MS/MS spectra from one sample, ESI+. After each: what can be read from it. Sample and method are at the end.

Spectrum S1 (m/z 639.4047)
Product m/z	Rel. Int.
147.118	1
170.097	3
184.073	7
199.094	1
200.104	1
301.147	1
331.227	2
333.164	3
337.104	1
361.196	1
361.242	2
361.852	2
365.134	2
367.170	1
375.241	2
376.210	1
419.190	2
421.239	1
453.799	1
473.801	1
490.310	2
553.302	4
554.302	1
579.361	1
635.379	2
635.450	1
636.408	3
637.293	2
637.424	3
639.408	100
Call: Fragments with one fitting formula: 170.097 C12H12N+, 147.118 C11H15+. Formula: undetermined. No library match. Observed at 8.0 min.

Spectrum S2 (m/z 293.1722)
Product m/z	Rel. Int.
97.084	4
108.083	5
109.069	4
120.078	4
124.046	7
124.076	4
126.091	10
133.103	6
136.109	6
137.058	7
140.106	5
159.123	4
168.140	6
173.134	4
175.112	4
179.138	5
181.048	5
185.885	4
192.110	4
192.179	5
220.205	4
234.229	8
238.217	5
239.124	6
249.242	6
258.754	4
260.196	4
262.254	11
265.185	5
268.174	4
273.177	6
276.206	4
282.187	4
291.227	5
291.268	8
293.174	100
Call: Best ion formula, uncertain: C17H25O4+. A better scan would help confirm this. Observed at 8.2 min.

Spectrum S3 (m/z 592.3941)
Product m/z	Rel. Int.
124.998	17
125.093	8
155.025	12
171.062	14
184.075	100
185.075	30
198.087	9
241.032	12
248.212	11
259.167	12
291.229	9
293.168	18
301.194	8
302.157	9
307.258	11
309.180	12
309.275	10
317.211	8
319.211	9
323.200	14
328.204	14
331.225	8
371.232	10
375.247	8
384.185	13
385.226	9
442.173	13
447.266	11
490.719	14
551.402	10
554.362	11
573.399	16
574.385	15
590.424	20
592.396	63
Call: A weak lead: PC 22:1, C30H58NO8P, [M+H]+. Observed at 8.2 min.

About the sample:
Organism or sample type: Tunicata
MS platform: Bruker Maxis qTOF
Preparation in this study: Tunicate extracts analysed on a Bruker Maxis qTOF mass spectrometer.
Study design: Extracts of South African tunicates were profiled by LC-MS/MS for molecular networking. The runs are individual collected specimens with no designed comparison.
Setting: South Africa marine collection
Material: tunicate extract
Method: Bruker Maxis qTOF
Study: South African Tunicate Collection
Tags: Tunicates
